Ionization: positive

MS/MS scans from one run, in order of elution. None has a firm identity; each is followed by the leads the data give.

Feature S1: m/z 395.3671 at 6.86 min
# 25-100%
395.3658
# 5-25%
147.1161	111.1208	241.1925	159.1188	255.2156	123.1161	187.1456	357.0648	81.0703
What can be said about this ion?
Ion formula probably C29H47+.

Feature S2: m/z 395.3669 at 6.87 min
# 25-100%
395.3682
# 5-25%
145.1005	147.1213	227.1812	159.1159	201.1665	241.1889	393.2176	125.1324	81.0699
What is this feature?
Composition C29H47+; not identified further. This scan alone may not settle the call.

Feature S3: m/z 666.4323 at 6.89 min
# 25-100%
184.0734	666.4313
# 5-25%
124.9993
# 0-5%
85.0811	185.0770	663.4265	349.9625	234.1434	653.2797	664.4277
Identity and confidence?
Likely formula C33H64NO10P ([M+H]+, ion C33H65NO10P+). Class: Glycerophospholipids. This scan alone may not settle the call.
Peak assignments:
124.9993 C2H6O4P+
184.0734 C5H15NO4P+
666.4313 C33H65NO10P+ precursor

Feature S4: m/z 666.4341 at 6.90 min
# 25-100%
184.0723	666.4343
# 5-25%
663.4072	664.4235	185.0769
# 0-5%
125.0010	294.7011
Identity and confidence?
Likely formula C33H64NO10P ([M+H]+, ion C33H65NO10P+). This scan alone may not settle the call.
Peak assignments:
184.0723 C5H15NO4P+
666.4343 C33H65NO10P+ precursor

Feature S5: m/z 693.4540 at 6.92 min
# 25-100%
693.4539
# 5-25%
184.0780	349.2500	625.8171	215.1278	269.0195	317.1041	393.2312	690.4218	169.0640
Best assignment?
Ion formula probably C34H70KO11+. Another ion of the same compound would help confirm this.

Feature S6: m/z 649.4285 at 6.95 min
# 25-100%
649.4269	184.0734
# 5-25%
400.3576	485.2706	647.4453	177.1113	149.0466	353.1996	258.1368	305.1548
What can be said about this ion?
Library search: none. No formula scored well.

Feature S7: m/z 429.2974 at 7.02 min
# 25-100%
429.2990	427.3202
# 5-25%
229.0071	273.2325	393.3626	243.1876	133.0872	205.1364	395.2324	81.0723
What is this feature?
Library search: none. No formula scored well.

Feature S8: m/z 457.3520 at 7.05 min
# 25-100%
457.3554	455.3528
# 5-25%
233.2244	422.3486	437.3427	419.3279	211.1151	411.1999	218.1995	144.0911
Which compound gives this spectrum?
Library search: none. No formula scored well.

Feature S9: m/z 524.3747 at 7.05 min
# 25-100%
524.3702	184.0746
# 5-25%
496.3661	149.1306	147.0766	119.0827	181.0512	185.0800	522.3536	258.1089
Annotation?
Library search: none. No formula scored well. By mass alone: 147.0766 C5H11N2O3+.

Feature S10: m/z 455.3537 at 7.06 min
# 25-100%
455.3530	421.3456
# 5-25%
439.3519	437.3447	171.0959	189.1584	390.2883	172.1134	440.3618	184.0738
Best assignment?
Composition C30H47O3+; not identified further. This scan alone may not settle the call.

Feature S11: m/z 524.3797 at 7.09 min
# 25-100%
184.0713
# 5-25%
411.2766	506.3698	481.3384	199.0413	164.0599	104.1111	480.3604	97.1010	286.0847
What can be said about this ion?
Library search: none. No formula scored well. Losses from the precursor: H2O to 506.3698. By mass alone: 97.1010 C7H13+.

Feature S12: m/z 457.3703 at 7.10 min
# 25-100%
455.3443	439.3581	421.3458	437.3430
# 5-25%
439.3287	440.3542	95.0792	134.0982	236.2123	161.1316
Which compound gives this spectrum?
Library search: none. No formula scored well. Losses from the precursor: H2O to 439.3581. By mass alone: 161.1316 C12H17+.

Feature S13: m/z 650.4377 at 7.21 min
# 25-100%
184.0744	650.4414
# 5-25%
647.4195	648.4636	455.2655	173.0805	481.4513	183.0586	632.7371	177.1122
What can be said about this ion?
Likely the lipid PC 25:1;O (C33H64NO9P, [M+H]+).
Peak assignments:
173.0805 C8H13O4+
184.0744 C12H10NO+
650.4414 C33H65NO9P+ precursor

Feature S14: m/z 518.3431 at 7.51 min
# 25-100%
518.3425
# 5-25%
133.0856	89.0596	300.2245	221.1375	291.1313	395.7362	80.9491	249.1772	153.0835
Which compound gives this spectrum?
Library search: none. No formula scored well. By mass alone: 133.0856 C6H13O3+, 89.0596 C4H9O2+. Possible markers: 133.0856 (polyethylene glycol unit), 89.0596 (polyethylene glycol unit).

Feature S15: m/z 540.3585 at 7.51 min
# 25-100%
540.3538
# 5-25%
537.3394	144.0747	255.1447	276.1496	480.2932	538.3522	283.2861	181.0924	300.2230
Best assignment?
Ion formula probably C28H52NaO8+. What was isolated is the M+1 isotope of that ion.

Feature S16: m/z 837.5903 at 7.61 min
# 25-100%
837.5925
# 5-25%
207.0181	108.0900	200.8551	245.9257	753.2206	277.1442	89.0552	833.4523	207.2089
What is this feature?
Ion formula probably C42H86NaO14+. Another ion of the same compound would help confirm this.

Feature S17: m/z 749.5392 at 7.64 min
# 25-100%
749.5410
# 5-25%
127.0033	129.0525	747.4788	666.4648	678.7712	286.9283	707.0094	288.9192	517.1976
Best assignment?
Ion formula probably C38H78NaO12+. Another ion of the same compound would help confirm this.

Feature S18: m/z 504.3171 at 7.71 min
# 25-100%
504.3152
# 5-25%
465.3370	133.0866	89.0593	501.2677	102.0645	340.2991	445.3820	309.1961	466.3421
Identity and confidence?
Ion formula probably C25H46NO9+.

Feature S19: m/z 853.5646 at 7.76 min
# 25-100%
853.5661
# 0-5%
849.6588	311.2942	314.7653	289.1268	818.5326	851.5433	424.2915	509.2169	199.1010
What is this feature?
Ion formula probably C42H86KO14+. Another ion of the same compound would help confirm this.

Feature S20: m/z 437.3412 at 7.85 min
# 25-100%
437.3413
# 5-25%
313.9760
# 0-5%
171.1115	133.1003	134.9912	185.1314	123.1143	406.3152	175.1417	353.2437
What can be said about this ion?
Composition C30H45O2+; not identified further. This scan alone may not settle the call.

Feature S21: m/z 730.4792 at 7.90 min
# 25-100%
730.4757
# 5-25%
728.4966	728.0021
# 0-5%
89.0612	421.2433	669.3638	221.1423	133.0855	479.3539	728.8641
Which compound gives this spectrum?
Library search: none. No formula scored well. By mass alone: 133.0855 C6H13O3+. Possible markers: 133.0855 (polyethylene glycol unit).

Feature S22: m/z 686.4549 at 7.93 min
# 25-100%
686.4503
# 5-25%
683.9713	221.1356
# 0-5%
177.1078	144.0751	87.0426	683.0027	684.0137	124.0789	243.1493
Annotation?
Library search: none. No formula scored well.

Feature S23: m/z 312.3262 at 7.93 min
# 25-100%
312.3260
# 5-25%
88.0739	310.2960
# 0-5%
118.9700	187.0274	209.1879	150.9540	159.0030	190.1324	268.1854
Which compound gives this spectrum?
Ion formula probably C20H42NO+. This scan alone may not settle the call.

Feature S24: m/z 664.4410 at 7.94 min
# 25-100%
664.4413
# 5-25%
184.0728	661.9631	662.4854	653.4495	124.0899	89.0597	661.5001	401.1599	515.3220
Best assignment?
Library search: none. No formula scored well. By mass alone: 89.0597 C4H9O2+. Possible markers: 89.0597 (polyethylene glycol unit).

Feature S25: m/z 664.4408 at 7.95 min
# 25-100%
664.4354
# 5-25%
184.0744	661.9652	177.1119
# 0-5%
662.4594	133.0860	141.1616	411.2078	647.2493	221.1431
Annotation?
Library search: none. No formula scored well. By mass alone: 133.0860 C6H13O3+. Possible markers: 133.0860 (polyethylene glycol unit).

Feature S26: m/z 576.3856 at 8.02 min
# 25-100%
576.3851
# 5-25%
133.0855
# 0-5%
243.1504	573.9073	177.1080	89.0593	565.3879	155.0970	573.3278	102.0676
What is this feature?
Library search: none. No formula scored well. By mass alone: 133.0855 C6H13O3+, 89.0593 C4H9O2+. Possible markers: 133.0855 (polyethylene glycol unit), 89.0593 (polyethylene glycol unit).

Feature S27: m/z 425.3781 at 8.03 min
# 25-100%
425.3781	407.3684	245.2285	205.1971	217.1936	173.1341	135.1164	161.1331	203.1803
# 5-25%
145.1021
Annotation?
Composition C30H49O+; not identified further.

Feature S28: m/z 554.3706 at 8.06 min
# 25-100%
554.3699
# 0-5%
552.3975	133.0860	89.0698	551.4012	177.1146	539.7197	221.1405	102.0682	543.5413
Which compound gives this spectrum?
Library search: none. No formula scored well. By mass alone: 133.0860 C6H13O3+. Possible markers: 133.0860 (polyethylene glycol unit).

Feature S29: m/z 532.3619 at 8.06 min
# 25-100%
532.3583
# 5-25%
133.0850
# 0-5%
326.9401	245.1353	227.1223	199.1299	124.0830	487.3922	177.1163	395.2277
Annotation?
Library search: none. No formula scored well.

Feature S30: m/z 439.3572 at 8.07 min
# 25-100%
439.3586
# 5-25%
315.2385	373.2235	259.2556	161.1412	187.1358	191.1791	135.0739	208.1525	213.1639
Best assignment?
Composition C30H47O2+; not identified further. This scan alone may not settle the call.

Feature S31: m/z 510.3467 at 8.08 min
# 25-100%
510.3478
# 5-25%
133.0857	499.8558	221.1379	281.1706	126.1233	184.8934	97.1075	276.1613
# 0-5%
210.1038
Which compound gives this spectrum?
Ion formula probably C25H54NO5P2+. This scan alone may not settle the call.

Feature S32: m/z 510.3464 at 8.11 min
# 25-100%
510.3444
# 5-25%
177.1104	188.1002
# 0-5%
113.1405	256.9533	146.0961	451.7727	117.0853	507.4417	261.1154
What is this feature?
Ion formula probably C25H54NO5P2+. This scan alone may not settle the call.

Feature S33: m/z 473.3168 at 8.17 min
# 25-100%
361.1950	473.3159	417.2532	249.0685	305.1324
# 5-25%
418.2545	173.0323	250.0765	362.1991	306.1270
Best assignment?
Ion formula probably C31H41N2O2+. This scan alone may not settle the call.

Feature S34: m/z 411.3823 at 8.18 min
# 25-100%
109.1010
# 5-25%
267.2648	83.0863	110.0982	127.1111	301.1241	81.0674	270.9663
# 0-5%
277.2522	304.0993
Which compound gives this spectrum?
Likely formula C26H50O3 ([M+H]+, ion C26H51O3+). This scan alone may not settle the call.
Peak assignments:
83.0863 C6H11+
109.1010 C8H13+
127.1111 C8H15O+
Structure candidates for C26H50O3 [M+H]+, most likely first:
4-(oxolan-2-yl)butan-2-yl octadecanoate, CCCCCCCCCCCCCCCCCC(=O)OC(C)CCC1CCCO1 (13%)
6-(oxiran-2-yl)hexyl octadecanoate, CCCCCCCCCCCCCCCCCC(=O)OCCCCCCC1CO1 (4%)
not listed (83%)
